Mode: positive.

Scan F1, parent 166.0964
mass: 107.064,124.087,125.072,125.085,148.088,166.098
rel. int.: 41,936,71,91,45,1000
ion: -,C6H10N3+ loss of C2H2O,C6H9N2O+ loss of C2H3N,-,C8H10N3+ loss of H2O,-
C8H12N3O+; most likely C8H11N3O as [M+H]+. No structure assigned. Retention 9.5 min.
Ranked candidates for C8H11N3O [M+H]+: CC(=O)Nc1ccc(C)c(N)n1 (in silico): 8%; CC(=O)Nc1cc(C)cc(N)n1 (in silico): 4%; CC(=O)Nc1nc(N)ccc1C (in silico): 3%; none of these: 85%

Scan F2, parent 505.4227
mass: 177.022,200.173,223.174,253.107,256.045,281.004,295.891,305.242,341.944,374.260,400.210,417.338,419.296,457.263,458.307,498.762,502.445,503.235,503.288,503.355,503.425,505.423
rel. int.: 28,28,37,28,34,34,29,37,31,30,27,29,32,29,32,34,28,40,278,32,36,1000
Best ion formula, uncertain: C30H58NaO4+. Another ion of the same compound would help confirm this. Retention 9.5 min.

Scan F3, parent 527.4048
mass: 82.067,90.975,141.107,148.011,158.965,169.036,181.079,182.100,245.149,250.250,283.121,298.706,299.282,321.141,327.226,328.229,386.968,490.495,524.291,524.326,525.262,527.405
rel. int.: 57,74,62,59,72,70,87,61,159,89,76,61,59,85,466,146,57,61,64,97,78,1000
Low-mass fragments fit 82.067 C5H8N+. Retention 9.5 min.

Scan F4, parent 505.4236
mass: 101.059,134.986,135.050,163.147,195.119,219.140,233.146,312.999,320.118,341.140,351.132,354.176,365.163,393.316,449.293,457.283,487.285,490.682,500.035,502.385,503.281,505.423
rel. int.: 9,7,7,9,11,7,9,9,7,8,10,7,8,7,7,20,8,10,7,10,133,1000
Ion formula C30H58NaO4+; adduct and structure open. Another ion of the same compound would help confirm this. Retention 9.5 min.

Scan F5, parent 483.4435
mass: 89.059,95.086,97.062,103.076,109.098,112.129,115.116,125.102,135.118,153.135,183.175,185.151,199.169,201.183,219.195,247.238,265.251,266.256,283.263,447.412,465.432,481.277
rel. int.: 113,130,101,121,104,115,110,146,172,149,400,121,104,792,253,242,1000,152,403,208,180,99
ion: -,C7H11+,-,C5H11O2+,-,-,-,-,C10H15+,-,C12H23O+,-,C12H23O2+,C12H25O2+,C12H27O3+,-,C18H33O+,-,C18H35O2+,-,C30H57O3+ loss of H2O,-
Best ion formula, uncertain: C30H59O4+. Class: Fatty Acyls. Retention 9.5 min.
Ranked candidates for C30H58O4 [M+H]+: FAHFA 30:0, CCCCCCCCCCCC(=O)OC(CCCCCCCCC)CCCCCCCC(=O)O: 10%; 8-dodecanoyloxyoctadecanoic acid, CCCCCCCCCCCC(=O)OC(CCCCCCCCCC)CCCCCCC(=O)O: 8%; 12-dodecanoyloxyoctadecanoic acid, CCCCCCCCCCCC(=O)OC(CCCCCC)CCCCCCCCCCC(=O)O: 7%; 14-dodecanoyloxyoctadecanoic acid, CCCCCCCCCCCC(=O)OC(CCCC)CCCCCCCCCCCCC(=O)O: 5%; 10-dodecanoyloxyoctadecanoic acid, CCCCCCCCCCCC(=O)OC(CCCCCCCC)CCCCCCCCC(=O)O: 5%; none of these: 65%

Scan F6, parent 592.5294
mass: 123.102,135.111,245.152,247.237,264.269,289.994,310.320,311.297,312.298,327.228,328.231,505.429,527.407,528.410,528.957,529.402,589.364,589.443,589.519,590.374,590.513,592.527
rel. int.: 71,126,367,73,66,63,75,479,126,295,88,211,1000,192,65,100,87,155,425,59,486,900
Best ion formula, uncertain: C37H70NO4+. A better scan would help confirm this. Retention 9.5 min.

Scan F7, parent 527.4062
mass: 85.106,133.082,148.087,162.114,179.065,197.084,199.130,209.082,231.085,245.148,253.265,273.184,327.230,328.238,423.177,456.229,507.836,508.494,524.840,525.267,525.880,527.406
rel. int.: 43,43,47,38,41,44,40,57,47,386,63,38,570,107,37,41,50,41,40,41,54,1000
Formula candidates: C29H55N2O6+ (65% of fragment height). Retention 9.5 min.

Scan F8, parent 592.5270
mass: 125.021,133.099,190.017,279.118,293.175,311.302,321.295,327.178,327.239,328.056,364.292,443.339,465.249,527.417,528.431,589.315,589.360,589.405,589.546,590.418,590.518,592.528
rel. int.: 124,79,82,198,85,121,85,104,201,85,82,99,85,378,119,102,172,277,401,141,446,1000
Best ion formula, uncertain: C37H70NO4+. A better scan would help confirm this. Retention 9.5 min.

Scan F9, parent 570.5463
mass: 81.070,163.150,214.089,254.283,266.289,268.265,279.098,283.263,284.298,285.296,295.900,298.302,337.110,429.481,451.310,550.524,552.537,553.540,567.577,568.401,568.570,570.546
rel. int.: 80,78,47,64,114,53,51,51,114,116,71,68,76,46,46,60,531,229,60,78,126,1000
ion: C6H9+,-,-,C17H36N+,-,C17H34NO+,-,C18H35O2+,C18H38NO+,-,-,-,-,-,-,-,C35H70NO3+ loss of H2O,-,-,-,-,C35H72NO4+ precursor
C35H72NO4+; most likely C35H71NO4 as [M+H]+. No structure assigned. Retention 9.5 min.

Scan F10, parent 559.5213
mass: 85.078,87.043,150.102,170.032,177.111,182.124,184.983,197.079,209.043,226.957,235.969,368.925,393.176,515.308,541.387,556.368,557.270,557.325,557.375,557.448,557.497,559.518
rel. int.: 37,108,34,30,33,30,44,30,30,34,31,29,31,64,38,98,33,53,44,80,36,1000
Low-mass fragments fit 87.043 C4H7O2+, 85.078 C4H9N2+. Retention 9.6 min.

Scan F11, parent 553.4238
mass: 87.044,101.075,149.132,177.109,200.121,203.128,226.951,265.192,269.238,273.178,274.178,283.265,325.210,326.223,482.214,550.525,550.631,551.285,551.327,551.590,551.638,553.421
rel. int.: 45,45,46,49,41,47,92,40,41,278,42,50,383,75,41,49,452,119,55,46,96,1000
Best ion formula, uncertain: C34H58NaO4+. A better scan would help confirm this. Retention 9.6 min.

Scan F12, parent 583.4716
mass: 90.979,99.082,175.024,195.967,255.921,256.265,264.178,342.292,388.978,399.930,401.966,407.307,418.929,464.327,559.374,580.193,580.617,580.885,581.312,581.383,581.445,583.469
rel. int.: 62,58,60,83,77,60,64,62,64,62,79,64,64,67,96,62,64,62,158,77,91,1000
Best ion formula, uncertain: C36H64NaO4+. Another ion of the same compound would help confirm this. Retention 9.7 min.

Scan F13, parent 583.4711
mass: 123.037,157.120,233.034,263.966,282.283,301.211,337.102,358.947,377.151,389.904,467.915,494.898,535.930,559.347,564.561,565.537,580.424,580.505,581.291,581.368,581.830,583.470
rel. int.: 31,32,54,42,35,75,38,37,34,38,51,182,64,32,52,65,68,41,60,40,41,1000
Best ion formula, uncertain: C36H64NaO4+. Another ion of the same compound would help confirm this. Retention 9.7 min.

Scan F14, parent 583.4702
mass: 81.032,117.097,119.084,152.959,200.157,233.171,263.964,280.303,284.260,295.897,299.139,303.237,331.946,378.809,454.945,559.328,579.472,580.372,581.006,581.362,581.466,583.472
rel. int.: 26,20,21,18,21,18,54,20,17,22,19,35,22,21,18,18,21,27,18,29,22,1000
Ion formula C36H64NaO4+; adduct and structure open. Another ion of the same compound would help confirm this. Retention 9.7 min.

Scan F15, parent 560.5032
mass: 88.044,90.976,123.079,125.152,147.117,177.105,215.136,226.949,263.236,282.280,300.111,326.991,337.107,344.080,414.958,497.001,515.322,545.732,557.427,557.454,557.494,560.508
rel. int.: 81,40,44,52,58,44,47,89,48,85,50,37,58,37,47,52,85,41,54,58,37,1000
Best ion formula, uncertain: C36H66NO3+. A better scan would help confirm this. Retention 9.7 min.

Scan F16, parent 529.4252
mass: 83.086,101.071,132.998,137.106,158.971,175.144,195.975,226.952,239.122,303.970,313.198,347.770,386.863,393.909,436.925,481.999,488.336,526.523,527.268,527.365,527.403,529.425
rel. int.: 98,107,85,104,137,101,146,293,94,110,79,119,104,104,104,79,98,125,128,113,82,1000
Low-mass fragments fit 101.071 C4H9N2O+, 83.086 C6H11+. Retention 9.7 min.

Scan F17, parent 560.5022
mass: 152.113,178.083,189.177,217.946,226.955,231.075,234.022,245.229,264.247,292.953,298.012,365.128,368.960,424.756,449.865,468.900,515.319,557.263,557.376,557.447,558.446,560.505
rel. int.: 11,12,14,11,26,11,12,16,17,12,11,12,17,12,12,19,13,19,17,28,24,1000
Best ion formula, uncertain: C36H66NO3+. A better scan would help confirm this. Retention 9.7 min.

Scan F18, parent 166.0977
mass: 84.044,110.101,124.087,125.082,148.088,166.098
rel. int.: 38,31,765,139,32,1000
ion: C4H6NO+ loss of C4H6N2,-,C6H10N3+ loss of C2H2O,-,C8H10N3+ loss of H2O,C8H12N3O+ precursor
C8H12N3O+; most likely C8H11N3O as [M+H]+. No structure assigned. Retention 9.8 min.
Ranked candidates for C8H11N3O [M+H]+: N-(2,5-dimethylpyrimidin-4-yl)acetamide, CC(=O)Nc1nc(C)ncc1C (in silico): 9%; CC(=O)Nc1cnc(C)nc1C (in silico): 4%; CC(=O)Nc1nc(C)cnc1C (in silico): 4%; none of these: 83%

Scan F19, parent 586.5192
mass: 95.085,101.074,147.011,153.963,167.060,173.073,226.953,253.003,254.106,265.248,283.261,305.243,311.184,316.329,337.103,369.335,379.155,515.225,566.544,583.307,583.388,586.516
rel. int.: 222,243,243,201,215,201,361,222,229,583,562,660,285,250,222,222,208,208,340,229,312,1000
Ion formula C36H69NNaO3+; adduct and structure open. Another ion of the same compound would help confirm this. Retention 9.8 min.

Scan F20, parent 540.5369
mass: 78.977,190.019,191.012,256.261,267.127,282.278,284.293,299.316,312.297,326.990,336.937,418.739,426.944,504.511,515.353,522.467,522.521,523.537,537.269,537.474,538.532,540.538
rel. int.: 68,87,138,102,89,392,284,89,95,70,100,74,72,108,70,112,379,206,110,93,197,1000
Best ion formula, uncertain: C34H70NO3+. Retention 9.9 min.

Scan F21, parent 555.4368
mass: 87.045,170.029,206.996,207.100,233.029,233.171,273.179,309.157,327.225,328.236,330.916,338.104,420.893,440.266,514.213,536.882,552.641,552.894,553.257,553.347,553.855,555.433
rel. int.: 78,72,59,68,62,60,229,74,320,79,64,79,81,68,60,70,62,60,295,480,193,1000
Low-mass fragments fit 87.045 C4H7O2+. Retention 9.9 min.

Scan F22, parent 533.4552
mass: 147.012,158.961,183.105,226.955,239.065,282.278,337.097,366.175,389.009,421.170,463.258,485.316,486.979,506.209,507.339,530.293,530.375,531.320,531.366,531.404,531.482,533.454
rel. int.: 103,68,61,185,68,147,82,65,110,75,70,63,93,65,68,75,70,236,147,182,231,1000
Best ion formula, uncertain: C32H62NaO4+. Another ion of the same compound would help confirm this. Retention 10.0 min.

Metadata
Organism: Homo sapiens
Acquired on: impact
Sample metadata: clinical group: healthy; material: feces; method: C18 reverse phase, ESI positive, Maxis Impact HD; extract: ethanol-water (9:1); time: day 6
Dataset: Malawi Legume Study
Repository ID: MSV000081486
